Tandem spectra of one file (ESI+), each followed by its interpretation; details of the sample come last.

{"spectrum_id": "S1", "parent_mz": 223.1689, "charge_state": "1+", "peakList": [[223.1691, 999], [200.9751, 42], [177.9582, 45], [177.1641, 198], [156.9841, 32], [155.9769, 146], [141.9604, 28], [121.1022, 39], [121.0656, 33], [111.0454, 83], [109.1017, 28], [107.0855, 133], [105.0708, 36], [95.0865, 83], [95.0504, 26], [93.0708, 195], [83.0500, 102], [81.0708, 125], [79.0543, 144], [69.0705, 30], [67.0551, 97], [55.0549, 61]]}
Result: Ion C14H23O2+, likely [M+H]+ of C14H22O2; structure open. Estimated probability 0.72. Retention 3.6 min.
Assigned peaks: 223.1691 C14H23O2+ precursor; 177.1641 C13H21+ (CH2O2 lost); 121.1022 C9H13+ (C5H10O2 lost); 121.0656 C8H9O+ (C6H14O lost); 109.1017 C8H13+ (C6H10O2 lost); 107.0855 C8H11+ (C6H12O2 lost); 105.0708 C8H9+ (C6H14O2 lost); 95.0865 C7H11+ (C7H12O2 lost); 93.0708 C7H9+ (C7H14O2 lost); 83.0500 C5H7O+ (C9H16O lost); 81.0708 C6H9+ (C8H14O2 lost); 79.0543 C6H7+ (C8H16O2 lost); 69.0705 C5H9+ (C9H14O2 lost); 67.0551 C5H7+ (C9H16O2 lost); 55.0549 C4H7+ (C10H16O2 lost)

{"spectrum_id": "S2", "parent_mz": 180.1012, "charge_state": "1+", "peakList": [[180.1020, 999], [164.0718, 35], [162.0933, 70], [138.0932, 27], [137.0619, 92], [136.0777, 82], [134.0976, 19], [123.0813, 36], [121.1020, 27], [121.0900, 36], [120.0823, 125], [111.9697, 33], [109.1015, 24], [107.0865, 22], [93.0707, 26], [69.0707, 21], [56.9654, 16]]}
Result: The ion is C10H14NO2+. A better scan would help confirm this. Retention 3.4 min.

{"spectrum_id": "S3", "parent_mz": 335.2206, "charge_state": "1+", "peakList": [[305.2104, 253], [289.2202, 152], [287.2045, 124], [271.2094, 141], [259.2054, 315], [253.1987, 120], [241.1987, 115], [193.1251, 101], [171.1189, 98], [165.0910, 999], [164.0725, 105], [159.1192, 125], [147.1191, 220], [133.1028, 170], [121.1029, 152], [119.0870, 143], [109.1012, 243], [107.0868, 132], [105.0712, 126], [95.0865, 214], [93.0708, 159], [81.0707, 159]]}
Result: Ion C20H31O4+, likely [M+H]+ of C20H30O4; structure open. A better scan would help confirm this. Estimated probability 0.76. Retention 3.5 min.
Assigned peaks: 305.2104 C19H29O3+ (CH2O lost); 259.2054 C18H27O+ (C2H4O3 lost); 165.0910 C10H13O2+ (C10H18O2 lost); 109.1012 C8H13+; 95.0865 C7H11+; 93.0708 C7H9+; 81.0707 C6H9+
Structure candidates for C20H30O4 [M+H]+, most likely first: 0.07 CC1(C(=O)O)CCCC2(C)C3CCC4CC3(CCC12)CC4C(=O)O; 0.03 CC(C)C1=CC23CCC4C(C)(C(=O)O)CCCC4(C)C2CC1OO3; 0.90 something else

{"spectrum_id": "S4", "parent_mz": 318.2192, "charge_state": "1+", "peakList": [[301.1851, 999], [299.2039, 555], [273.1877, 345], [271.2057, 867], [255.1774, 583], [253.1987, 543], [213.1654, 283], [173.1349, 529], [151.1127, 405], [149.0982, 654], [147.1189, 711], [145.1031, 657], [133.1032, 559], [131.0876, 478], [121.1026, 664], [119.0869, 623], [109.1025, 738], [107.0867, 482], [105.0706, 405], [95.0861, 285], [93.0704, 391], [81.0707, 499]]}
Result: Small ions: 151.1127 C10H15O+, 105.0706 C8H9+, 95.0861 C7H11+, 93.0704 C7H9+, 81.0707 C6H9+. No confident formula. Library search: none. Retention 3.5 min.

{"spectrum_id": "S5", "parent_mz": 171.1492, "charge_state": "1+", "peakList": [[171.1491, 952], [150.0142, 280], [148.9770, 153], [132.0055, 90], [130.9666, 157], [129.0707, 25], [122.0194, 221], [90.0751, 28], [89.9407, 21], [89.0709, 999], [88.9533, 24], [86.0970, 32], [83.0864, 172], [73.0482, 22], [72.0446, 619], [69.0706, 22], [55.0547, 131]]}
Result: Tentatively 3-Cyclohexyl-1,1-dimethylurea, CN(C)C(=O)NC1CCCCC1 (C9H18N2O, [M+H]+). Class: Organic carbonic acids and derivatives. Estimated probability 0.63. Retention 3.5 min.
Assigned peaks: 171.1491 C9H19N2O+ precursor; 89.0709 C3H9N2O+ (C6H10 lost); 83.0864 C6H11+ (C3H8N2O lost); 72.0446 C3H6NO+ (C6H13N lost); 55.0547 C4H7+ (C5H12N2O lost)
Structure candidates for C9H18N2O [M+H]+, most likely first: 0.63 3-Cyclohexyl-1,1-dimethylurea, CN(C)C(=O)NC1CCCCC1; 0.37 something else

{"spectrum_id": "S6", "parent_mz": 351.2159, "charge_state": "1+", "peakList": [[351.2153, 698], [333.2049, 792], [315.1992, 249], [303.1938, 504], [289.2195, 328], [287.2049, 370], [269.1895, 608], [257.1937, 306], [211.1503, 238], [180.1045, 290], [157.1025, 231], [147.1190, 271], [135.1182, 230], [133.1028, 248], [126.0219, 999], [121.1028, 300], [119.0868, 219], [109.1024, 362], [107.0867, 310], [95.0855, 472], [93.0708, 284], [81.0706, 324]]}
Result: The ion is C20H31O5+. A better scan would help confirm this. Retention 3.5 min.

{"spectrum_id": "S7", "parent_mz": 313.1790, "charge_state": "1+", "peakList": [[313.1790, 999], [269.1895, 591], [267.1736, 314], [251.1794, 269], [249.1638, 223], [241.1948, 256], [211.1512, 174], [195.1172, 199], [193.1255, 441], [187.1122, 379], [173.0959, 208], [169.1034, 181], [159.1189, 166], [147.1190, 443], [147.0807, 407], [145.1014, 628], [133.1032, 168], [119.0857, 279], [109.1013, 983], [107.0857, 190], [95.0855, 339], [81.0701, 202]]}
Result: Mass differences fit CO2 to 269.1895, CH2O2 to 267.1736, CH2O2 + H2O to 249.1638. Small ions: 145.1014 C11H13+, 119.0857 C9H11+, 109.1013 C8H13+, 107.0857 C8H11+, 95.0855 C7H11+, 81.0701 C6H9+. No confident formula. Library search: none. Retention 3.7 min.

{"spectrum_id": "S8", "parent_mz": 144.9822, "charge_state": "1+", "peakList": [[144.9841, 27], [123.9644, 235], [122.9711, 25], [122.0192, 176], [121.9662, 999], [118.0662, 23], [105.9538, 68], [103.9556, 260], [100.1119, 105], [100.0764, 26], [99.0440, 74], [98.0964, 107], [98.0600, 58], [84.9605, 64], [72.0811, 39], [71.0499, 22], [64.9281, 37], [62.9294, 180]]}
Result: Likely inorganic or metal-containing ion. Estimated probability 0.80. Retention 3.6 min.

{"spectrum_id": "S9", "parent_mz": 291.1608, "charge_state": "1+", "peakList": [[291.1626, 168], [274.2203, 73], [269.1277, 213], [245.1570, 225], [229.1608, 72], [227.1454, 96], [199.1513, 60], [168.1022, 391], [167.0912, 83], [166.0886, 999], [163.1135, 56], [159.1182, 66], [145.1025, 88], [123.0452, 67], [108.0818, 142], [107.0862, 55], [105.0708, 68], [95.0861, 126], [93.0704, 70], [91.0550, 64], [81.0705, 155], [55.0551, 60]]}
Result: The ion is C17H23O4+. A better scan would help confirm this. Some main peaks are unassigned, so the spectrum may be mixed. Retention 3.5 min.

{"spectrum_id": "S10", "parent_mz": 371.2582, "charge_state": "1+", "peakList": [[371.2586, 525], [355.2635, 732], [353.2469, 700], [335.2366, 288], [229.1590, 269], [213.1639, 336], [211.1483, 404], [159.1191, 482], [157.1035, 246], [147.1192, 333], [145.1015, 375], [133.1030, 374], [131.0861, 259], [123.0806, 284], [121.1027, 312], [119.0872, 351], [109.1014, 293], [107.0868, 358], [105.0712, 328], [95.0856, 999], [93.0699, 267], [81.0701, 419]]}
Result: The ion is C24H35O3+. Retention 3.6 min.

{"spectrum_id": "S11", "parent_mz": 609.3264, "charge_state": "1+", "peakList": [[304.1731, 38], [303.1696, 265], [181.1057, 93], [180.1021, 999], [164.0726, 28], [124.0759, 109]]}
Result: Best ion formula, uncertain: C33H45N4O7+. Estimated probability 0.87. Retention 3.6 min.
Assigned peaks: 303.1696 C17H23N2O3+; 180.1021 C10H14NO2+; 124.0759 C7H10NO+

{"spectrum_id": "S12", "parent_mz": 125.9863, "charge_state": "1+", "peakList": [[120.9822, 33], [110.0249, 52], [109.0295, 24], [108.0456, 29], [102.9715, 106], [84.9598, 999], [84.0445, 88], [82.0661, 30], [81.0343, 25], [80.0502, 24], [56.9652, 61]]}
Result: Probably not a sample metabolite as such: calcium adduct ion, CaC3H4NO2+. Estimated probability 0.65. Retention 3.5 min.

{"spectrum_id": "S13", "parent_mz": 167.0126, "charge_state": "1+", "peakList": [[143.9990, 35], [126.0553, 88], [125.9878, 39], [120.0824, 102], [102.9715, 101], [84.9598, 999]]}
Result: Probably not a sample metabolite as such: calcium adduct ion, CaC5H7N2O2+. Estimated probability 0.89. Retention 3.7 min.

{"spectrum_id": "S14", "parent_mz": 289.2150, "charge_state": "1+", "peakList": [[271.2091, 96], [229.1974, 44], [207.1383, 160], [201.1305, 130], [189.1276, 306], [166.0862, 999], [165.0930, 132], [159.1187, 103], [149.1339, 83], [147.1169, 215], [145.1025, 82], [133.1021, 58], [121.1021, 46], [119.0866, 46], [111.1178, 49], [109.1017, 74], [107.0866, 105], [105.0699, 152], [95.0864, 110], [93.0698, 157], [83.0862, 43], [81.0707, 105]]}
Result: The ion is C19H29O2+. A better scan would help confirm this. Some main peaks are unassigned, so the spectrum may be mixed. Retention 3.4 min.

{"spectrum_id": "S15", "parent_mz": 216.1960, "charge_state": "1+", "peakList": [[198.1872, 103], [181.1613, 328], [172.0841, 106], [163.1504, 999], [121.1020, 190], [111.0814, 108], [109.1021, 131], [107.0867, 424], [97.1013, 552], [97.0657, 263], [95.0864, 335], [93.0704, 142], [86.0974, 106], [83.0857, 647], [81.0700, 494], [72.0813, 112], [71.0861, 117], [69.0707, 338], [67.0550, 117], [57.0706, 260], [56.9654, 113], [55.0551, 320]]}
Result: The ion is C12H26NO2+. Estimated probability 1.00. Retention 3.5 min.
Assigned peaks: 121.1020 C9H13+ (C3H13NO2 lost); 111.0814 C7H11O+ (C5H15NO lost); 109.1021 C8H13+ (C4H13NO2 lost); 97.1013 C7H13+ (C5H13NO2 lost); 97.0657 C6H9O+ (C6H17NO lost); 95.0864 C7H11+ (C5H15NO2 lost); 93.0704 C7H9+ (C5H17NO2 lost); 86.0974 C5H12N+ (C7H14O2 lost); 83.0857 C6H11+ (C6H15NO2 lost); 81.0700 C6H9+ (C6H17NO2 lost); 72.0813 C4H10N+ (C8H16O2 lost); 71.0861 C5H11+ (C7H15NO2 lost); 69.0707 C5H9+ (C7H17NO2 lost); 67.0550 C5H7+ (C7H19NO2 lost); 57.0706 C4H9+ (C8H17NO2 lost); 55.0551 C4H7+ (C8H19NO2 lost)
Structure candidates for C12H25NO2 [M+H]+, most likely first: 0.15 12-hydroxydodecanamide, NC(=O)CCCCCCCCCCCO; 0.07 3-hydroxydodecanamide, CCCCCCCCCC(O)CC(N)=O; 0.78 something else

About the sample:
Species: Mus musculus
Mass spectrometer: Q-Exactive
Preparation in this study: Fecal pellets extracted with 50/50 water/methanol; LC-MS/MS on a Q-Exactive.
Sample: extract: 50/50 water/methanol; cage: 4; latitude and longitude as deposited: 32.84 N, 117.26 W; dose: 8 weeks; genotype: LDLR knockout; treatment: room air control; setting: On counter; time: collection 8; medium: high-fat diet; material: feces
Dataset: Mouse Fecal Metabolites
